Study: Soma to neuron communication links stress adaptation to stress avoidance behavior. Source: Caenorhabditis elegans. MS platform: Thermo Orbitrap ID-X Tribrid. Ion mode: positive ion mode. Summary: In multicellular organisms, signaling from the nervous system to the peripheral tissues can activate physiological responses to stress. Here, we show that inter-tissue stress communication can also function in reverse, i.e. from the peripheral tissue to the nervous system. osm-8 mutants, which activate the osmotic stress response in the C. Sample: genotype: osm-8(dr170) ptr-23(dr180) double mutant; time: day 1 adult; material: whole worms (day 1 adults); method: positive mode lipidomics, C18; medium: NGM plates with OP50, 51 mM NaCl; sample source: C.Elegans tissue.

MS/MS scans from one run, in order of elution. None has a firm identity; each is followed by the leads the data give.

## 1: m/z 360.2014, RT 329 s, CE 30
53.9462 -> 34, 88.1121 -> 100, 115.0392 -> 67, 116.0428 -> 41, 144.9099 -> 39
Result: Tentative composition C17H30NO7+. This ion alone may not settle the call. The spectrum may be mixed.
Peak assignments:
  88.1121 C5H14N+
  115.0392 C5H7O3+

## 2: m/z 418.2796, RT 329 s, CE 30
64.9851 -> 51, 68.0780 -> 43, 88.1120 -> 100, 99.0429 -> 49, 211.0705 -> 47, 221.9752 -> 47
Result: Tentative composition C21H40NO7+. A better scan would help confirm this. The spectrum may be mixed.

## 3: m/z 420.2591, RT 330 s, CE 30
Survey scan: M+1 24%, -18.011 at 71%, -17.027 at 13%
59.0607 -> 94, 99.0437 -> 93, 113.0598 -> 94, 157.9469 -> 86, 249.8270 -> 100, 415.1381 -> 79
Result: The ion is C20H38NO8+. A better scan would help confirm this. Much of the strong signal is not assigned to this ion.

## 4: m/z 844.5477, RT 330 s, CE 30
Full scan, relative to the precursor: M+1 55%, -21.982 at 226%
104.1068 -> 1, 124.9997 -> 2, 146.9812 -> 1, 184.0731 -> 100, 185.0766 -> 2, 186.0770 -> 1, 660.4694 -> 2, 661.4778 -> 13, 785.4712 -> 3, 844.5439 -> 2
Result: Tentative composition C46H80NNaO9P+. This ion alone may not settle the call.

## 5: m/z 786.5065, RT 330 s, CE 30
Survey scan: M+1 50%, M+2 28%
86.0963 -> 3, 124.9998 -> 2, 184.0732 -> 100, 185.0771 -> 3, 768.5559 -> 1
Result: Tentative composition C45H73NO8P+. Class: Glycerophospholipids.
Peak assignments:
  184.0732 C5H15NO4P+

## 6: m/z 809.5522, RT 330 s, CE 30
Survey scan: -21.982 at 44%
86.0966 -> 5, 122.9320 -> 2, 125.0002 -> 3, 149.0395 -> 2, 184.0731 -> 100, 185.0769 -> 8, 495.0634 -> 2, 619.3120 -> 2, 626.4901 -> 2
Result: Tentative composition C45H79NO9P+.

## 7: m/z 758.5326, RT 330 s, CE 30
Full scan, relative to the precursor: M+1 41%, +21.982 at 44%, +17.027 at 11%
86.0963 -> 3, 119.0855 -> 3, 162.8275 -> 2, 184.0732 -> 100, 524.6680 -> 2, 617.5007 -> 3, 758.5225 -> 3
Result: Tentative composition C41H77NO9P+.
Peak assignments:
  184.0732 C5H15NO4P+
  758.5225 C41H77NO9P+ precursor

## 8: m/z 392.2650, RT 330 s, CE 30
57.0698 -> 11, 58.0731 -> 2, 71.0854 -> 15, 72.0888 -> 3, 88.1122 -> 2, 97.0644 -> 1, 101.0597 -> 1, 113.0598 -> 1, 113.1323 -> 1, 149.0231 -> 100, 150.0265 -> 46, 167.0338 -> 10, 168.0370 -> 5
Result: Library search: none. No confident formula. Small ions: 71.0854 C5H11+, 57.0698 C4H9+. The spectrum may be mixed.

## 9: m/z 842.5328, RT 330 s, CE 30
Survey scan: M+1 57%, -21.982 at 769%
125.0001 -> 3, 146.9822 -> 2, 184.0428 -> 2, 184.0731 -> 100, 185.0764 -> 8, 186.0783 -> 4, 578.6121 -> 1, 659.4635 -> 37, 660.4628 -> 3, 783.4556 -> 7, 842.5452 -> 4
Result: Tentative composition C46H78NNaO9P+. This ion alone may not settle the call.
Peak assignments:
  783.4556 C43H69NaO9P+ loss of C3H9N

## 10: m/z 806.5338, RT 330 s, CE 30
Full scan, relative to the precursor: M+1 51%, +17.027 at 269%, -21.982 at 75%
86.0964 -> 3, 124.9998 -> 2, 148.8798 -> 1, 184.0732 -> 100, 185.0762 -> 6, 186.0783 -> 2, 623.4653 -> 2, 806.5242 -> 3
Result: Tentative composition C45H77NO9P+.
Peak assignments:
  184.0732 C5H15NO4P+
  806.5242 C45H77NO9P+ precursor

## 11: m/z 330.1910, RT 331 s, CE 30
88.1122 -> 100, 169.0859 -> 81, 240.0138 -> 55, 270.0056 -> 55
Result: Tentative composition C16H28NO6+. The spectrum may be mixed.
Peak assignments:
  88.1122 C5H14N+
  169.0859 C9H13O3+

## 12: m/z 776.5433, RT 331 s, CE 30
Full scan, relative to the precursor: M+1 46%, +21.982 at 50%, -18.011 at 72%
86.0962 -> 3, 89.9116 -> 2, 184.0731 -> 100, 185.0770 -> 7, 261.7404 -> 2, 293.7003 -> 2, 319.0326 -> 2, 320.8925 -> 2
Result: A weak lead: PS 35:1, C41H78NO10P, [M+H]+.
Peak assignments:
  184.0731 C5H15NO4P+

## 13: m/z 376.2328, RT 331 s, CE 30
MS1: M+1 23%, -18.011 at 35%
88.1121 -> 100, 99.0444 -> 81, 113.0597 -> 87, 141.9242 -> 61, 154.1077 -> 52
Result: Tentative composition C18H34NO7+. A better scan would help confirm this.
Peak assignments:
  88.1121 C5H14N+
  99.0444 C5H7O2+
  113.0597 C6H9O2+

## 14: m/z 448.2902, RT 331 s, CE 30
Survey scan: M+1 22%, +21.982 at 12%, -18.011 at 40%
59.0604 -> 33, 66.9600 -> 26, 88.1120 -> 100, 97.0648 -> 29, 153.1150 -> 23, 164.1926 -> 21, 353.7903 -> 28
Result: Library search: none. No confident formula. Small ions: 97.0648 C6H9O+, 88.1120 C5H14N+, 59.0604 C2H7N2+.

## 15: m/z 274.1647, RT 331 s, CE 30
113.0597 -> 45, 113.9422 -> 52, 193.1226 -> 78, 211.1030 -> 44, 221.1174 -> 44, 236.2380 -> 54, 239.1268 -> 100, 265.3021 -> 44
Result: Tentative composition C13H24NO5+. A better scan would help confirm this. The spectrum may be mixed.
Peak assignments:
  113.0597 C6H9O2+
  193.1226 C12H17O2+ loss of CH7NO3
  221.1174 C13H17O3+ loss of 2 H2O + NH3
  239.1268 C13H19O4+ loss of H2O + NH3

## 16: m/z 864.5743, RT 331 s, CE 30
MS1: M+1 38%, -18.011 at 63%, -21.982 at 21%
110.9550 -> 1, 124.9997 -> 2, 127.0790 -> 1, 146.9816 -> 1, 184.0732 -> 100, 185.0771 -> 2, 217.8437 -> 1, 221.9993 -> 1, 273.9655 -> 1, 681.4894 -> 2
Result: Tentative composition C48H83NO10P+. Class: Glycerophospholipids. A better scan would help confirm this.
Peak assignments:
  184.0732 C5H15NO4P+
